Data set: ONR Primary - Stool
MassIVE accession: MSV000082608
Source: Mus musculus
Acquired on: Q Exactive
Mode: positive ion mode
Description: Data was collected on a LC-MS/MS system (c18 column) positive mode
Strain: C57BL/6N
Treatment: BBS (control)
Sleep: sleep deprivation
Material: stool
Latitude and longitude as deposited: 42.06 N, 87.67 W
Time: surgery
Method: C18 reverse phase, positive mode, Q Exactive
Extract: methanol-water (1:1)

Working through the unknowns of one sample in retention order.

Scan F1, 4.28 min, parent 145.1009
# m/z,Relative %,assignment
145.1012,100,C11H13+ (precursor)
143.0855,4,
130.0778,10,C10H10+•
129.0703,4,C10H9+
128.0618,1,
122.0192,37,
121.9661,3,
117.0698,15,C9H9+
115.0539,2,C9H7+
105.0698,12,C8H9+
103.0541,2,C8H7+
97.0076,3,
91.0541,5,C7H7+
67.0545,1,
What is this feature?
Ion formula C11H13+; adduct and structure open. (p = 1.00).
Ranked candidates for C11H14O [M+H-H2O]+: 4-methyl-1,2,3,4-tetrahydronaphthalen-1-ol, CC1CCC(O)c2ccccc21: 0.04 | 1-methyl-3,4-dihydro-2H-naphthalen-1-ol, CC1(O)CCCc2ccccc21: 0.04 | 2,2-dimethyl-1,3-dihydroinden-1-ol, CC1(C)Cc2ccccc2C1O: 0.03 | something else: 0.89

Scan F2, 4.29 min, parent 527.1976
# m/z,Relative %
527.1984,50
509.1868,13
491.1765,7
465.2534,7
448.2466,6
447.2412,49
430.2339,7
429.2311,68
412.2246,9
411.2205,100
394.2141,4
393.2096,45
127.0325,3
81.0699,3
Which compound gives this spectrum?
Neutral losses: H2O to 509.1868, SO3 to 447.2412.

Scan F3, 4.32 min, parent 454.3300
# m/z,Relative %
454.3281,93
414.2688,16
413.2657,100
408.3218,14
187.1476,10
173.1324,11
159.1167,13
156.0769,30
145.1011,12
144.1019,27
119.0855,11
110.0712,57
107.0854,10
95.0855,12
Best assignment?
Fragments with one fitting formula: 173.1324 C13H17+, 159.1167 C12H15+, 156.0769 C6H10N3O2+, 145.1011 C11H13+, 144.1019 C7H14NO2+, 119.0855 C9H11+, 110.0712 C5H8N3+, 107.0854 C8H11+, 95.0855 C7H11+. Often a marker: 110.0712 (histidine immonium); isomers are possible.

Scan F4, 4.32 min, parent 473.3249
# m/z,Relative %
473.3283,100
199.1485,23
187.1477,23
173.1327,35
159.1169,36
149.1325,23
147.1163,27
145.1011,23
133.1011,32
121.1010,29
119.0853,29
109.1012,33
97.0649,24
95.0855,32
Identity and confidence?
Fragments with one fitting formula: 173.1327 C13H17+, 159.1169 C12H15+, 149.1325 C11H17+, 147.1163 C11H15+, 145.1011 C11H13+, 133.1011 C10H13+, 121.1010 C9H13+, 119.0853 C9H11+, 109.1012 C8H13+, 97.0649 C6H9O+, 95.0855 C7H11+.

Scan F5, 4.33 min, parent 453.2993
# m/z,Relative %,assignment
413.2670,42,C26H37O4+
406.3059,27,
310.1038,14,
187.1481,20,C14H19+
175.1483,15,C13H19+
173.1324,20,C13H17+
159.1168,20,C12H15+
156.0769,47,
145.1009,25,C11H13+
119.0854,14,C9H11+
110.0712,100,
107.0856,16,C8H11+
95.0855,22,C7H11+
81.0700,15,C6H9+
Best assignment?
Tentative composition C29H41O4+. A better scan would help confirm this. (p = 0.88)

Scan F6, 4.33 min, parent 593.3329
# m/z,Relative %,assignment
593.3315,25,C33H45N4O6+ (precursor)
469.2540,6,
468.2468,26,
467.2363,22,
345.1768,17,
344.1729,100,C19H24N2O4+•
343.1653,39,C19H23N2O4+
329.1497,4,
301.1500,13,C12H21N4O5+
301.1088,6,C18H13N4O+
300.1400,12,
299.1386,19,C17H19N2O3+
132.1263,4,
122.0712,13,C6H8N3+
Which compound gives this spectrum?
C33H45N4O6+; most likely C33H44N4O6 as [M+H]+. No structure assigned. Likely class: Tetrapyrroles and derivatives. (p = 0.78).
Ranked candidates for C33H44N4O6 [M+H]+: Urobilinogen, CCC1=C(C)C(Cc2[nH]c(Cc3[nH]c(CC4NC(=O)C(C)=C4CC)c(C)c3CCC(=O)O)c(CCC(=O)O)c2C)NC1=O: 0.51 | CCC=C(C)C(Cc1[nH]c(C=C2N=C(CC3NC(=O)C(C)=C3CC)C(C)=C2CCC(=O)O)c(CCC(=O)O)c1C)NC=O: 0.09 | something else: 0.40

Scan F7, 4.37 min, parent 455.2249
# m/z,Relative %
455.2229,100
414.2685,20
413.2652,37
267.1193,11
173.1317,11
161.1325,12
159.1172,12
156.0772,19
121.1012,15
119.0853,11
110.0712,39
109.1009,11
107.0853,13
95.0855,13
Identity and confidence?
Fragments with one fitting formula: 173.1317 C13H17+, 161.1325 C12H17+, 159.1172 C12H15+, 121.1012 C9H13+, 119.0853 C9H11+, 110.0712 C5H8N3+, 109.1009 C8H13+, 107.0853 C8H11+, 95.0855 C7H11+. Often a marker: 110.0712 (histidine immonium); isomers are possible.

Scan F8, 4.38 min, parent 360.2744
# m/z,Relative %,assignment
341.2834,6,
187.1331,15,C10H19O3+
173.1177,23,C9H17O3+
160.1335,4,C8H18NO2+
155.1066,13,C9H15O2+
125.0958,5,C8H13O+
119.0858,4,C9H11+
109.1012,16,C8H13+
107.0855,5,C8H11+
95.0856,12,C7H11+
93.0698,5,C7H9+
67.0547,5,C5H7+
60.0448,100,C2H6NO+
55.0548,5,C4H7+
Identity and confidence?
C19H38NO5+; most likely C19H37NO5 as [M+H]+. No structure assigned. (p = 0.78)

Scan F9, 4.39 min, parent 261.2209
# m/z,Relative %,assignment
261.2204,70,C18H29O+ (precursor)
214.2163,100,
201.1635,47,C15H21+
159.1170,45,C12H15+
147.1167,47,C11H15+
145.1008,38,C11H13+
133.1009,59,C10H13+
121.1012,43,C9H13+
119.0856,48,C9H11+
107.0856,53,C8H11+
105.0699,36,C8H9+
95.0854,48,C7H11+
93.0701,41,C7H9+
81.0700,46,C6H9+
What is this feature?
Ion formula C18H29O+; adduct and structure open. (p = 1.00)

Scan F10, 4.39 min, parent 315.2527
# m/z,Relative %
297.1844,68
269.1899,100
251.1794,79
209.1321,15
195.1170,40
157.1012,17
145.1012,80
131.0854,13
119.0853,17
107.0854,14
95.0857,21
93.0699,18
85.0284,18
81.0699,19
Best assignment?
Ion formula C18H35O4+; adduct and structure open. Another ion of the same compound would help confirm this.

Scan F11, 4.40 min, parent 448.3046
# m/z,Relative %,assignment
448.3075,100,C26H42NO5+ (precursor)
386.2709,1,
289.2169,1,C19H29O2+
271.2060,1,C19H27O+
253.1938,1,
190.1229,1,C12H16NO+
176.1077,1,C11H14NO+
136.0616,1,
95.0857,1,C7H11+
Which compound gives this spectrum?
Tentative composition C26H42NO5+. (p = 0.84).
Ranked candidates: C=C1C2CCC3(O)C4(C)CCCC(C)(C(=O)OC)C4CCC3(C2)C1OC(=O)C(C)=CC as [M+NH4]+: 0.09 | CCCCCCCCCC1OC1CC=CC=CC(O)CC(=O)NC1=CC(C)(CC)OC1=O as [M+H]+: 0.04 | something else: 0.87

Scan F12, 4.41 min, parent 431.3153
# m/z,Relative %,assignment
414.3088,12,
413.3052,100,C27H41O3+
253.1953,12,C19H25+
227.1791,12,C17H23+
213.1635,14,C16H21+
199.1475,14,C15H19+
173.1325,12,C13H17+
159.1168,18,C12H15+
146.0268,39,
145.1010,18,C11H13+
121.1009,12,C9H13+
107.0855,18,C8H11+
95.0854,19,C7H11+
81.0700,14,C6H9+
What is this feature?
Likely CC(CCCC(CO)C(=O)O)C1CCC2C3C(O)CC4CC(O)CCC4(C)C3CC(O)C12C or a close isomer (C27H46O6, [M+H-2H2O]+). Likely class: Steroids and steroid derivatives. (p = 0.90).
Ranked candidates for C27H46O6 [M+H-2H2O]+: CC(CCCC(CO)C(=O)O)C1CCC2C3C(O)CC4CC(O)CCC4(C)C3CC(O)C12C: 0.32 | CC(CCC(O)C(C)C(=O)O)C1CCC2C3C(O)CC4CC(O)CCC4(C)C3CC(O)C12C: 0.07 | CC(CC(O)CC(C)C1CCC2C3C(O)CC4CC(O)CCC4(C)C3CC(O)C12C)C(=O)O: 0.04 | something else: 0.57

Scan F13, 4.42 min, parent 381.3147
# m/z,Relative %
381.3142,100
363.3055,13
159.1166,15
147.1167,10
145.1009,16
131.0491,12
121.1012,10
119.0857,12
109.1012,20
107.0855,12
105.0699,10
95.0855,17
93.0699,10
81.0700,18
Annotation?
Neutral losses: H2O to 363.3055. Fragments with one fitting formula: 159.1166 C12H15+, 147.1167 C11H15+, 145.1009 C11H13+, 121.1012 C9H13+, 119.0857 C9H11+, 109.1012 C8H13+, 107.0855 C8H11+, 105.0699 C8H9+, 95.0855 C7H11+, 93.0699 C7H9+, 81.0700 C6H9+.

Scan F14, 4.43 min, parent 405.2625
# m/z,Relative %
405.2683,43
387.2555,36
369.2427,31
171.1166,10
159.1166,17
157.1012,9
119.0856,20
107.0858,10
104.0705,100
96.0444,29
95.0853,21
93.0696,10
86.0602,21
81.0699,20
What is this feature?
Ion formula C24H37O5+; adduct and structure open. A better scan would help confirm this.

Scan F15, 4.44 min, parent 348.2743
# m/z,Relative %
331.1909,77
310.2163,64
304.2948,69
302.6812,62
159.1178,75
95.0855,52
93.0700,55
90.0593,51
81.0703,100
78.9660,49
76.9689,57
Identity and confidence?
Tentative composition C18H38NO5+. A better scan would help confirm this.
